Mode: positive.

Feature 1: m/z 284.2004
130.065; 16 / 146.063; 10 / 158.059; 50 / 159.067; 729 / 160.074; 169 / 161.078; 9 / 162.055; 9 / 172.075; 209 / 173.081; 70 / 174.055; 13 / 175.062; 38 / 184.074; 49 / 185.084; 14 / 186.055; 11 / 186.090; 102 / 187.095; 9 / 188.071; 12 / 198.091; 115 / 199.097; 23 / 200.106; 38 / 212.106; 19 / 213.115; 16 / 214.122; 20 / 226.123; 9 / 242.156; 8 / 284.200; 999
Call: Likely formula C19H25NO ([M+H]+, ion C19H26NO+). Likely class: Quinolines and derivatives. RT 376 s.
Possible structures for C19H25NO [M+H]+ (probability): CCCCCCCC=CCc1cc(=O)c2ccccc2[nH]1 (in silico) (0.10); none of these (0.90)

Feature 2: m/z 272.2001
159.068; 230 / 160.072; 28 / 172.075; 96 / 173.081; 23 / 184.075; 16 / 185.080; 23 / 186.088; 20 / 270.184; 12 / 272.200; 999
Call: Likely 2-Nonylquinolin-4(1h)-One, CCCCCCCCCc1cc(=O)c2ccccc2[nH]1 or a close isomer (C18H25NO, [M+H]+). Likely class: Quinolines and derivatives. RT 377 s.
Possible structures for C18H25NO [M+H]+ (probability): 2-Nonylquinolin-4(1h)-One, CCCCCCCCCc1cc(=O)c2ccccc2[nH]1 (0.33); 3-methyl-2-octyl-1H-quinolin-4-one, CCCCCCCCc1[nH]c2ccccc2c(=O)c1C (0.04); none of these (0.63)

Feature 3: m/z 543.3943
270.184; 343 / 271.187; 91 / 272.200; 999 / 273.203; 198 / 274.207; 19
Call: Fragments: 272.200 C18H26NO+, 270.184 C18H24NO+. Ion formula probably C36H51N2O2+. RT 379 s.

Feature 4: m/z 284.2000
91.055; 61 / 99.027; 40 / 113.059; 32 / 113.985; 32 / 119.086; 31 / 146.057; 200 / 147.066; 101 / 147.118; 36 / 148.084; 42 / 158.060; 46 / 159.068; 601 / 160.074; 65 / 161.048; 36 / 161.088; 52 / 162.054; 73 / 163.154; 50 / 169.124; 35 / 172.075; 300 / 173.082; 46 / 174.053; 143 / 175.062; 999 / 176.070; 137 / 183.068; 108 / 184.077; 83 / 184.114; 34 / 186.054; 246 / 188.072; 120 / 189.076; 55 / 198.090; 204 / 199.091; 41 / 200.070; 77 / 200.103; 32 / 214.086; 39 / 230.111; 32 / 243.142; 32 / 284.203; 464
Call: Reads as calcium adduct ion (CaC13H30N3O+). RT 381 s.

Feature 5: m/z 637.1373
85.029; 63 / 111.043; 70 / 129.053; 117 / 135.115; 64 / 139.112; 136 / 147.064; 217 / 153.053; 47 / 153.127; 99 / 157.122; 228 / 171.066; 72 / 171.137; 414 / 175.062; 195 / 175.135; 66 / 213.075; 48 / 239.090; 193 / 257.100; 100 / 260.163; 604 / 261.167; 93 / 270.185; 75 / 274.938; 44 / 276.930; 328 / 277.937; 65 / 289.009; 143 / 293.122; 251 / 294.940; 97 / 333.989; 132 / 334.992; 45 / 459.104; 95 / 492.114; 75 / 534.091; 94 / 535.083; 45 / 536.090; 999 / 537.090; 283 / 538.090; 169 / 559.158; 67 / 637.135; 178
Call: Low-mass fragments fit 157.122 C9H17O2+, 153.127 C10H17O+, 85.029 C4H5O2+. No confident formula. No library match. RT 384 s.

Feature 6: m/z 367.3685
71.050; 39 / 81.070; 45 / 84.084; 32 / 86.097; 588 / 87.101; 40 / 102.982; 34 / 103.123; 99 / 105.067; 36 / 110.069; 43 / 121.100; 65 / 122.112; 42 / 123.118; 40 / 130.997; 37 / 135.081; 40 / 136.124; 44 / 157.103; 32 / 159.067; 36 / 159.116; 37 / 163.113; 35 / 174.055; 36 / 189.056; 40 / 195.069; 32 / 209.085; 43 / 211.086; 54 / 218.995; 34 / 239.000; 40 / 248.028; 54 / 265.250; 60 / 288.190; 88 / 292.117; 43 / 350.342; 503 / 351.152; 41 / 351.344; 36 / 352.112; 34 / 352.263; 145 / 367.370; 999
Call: Mass differences fit NH3 to 350.342. Tentative formulas, best first: C23H47N2O+ (score 0.53, explains 38%). Top candidate: [M+H]+ of C23H46N2O. If C23H47N2O+: assigned ions: 350.342 C23H44NO+, 103.123 C5H15N2+, 86.097 C5H12N+. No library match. RT 384 s.

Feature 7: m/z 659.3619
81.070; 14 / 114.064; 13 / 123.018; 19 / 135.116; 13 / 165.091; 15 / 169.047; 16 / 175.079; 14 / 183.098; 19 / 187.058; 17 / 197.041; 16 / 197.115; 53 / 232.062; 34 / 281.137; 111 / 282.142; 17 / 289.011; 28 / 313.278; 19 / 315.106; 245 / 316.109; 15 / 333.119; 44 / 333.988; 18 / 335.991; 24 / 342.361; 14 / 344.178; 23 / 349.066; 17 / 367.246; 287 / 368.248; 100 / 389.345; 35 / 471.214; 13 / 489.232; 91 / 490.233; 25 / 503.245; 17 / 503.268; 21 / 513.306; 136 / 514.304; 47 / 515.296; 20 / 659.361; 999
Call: Mass differences fit C6H10O4 to 513.306. Likely formula C31H56O13 ([M+Na]+, ion C31H56NaO13+). A better scan would help confirm this. RT 386 s.

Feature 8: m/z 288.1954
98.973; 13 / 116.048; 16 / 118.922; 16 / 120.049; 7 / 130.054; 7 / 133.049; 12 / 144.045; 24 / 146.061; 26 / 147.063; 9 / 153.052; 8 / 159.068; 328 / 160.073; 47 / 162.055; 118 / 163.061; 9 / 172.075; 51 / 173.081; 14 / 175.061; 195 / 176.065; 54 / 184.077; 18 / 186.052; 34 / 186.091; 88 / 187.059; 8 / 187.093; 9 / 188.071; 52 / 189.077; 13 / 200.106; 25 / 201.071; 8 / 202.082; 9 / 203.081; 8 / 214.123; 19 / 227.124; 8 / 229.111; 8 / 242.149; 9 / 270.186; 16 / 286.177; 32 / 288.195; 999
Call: Composition C18H26NO2+; not identified further. Likely class: Quinolines and derivatives. A better scan would help confirm this. RT 387 s.

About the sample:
Species: Pseudomonas aeruginosa
Acquired on: impact
Setting: static 24-well plate, 37 C
Time: 72 h
Strain: PAO1
Medium: LB
Dataset: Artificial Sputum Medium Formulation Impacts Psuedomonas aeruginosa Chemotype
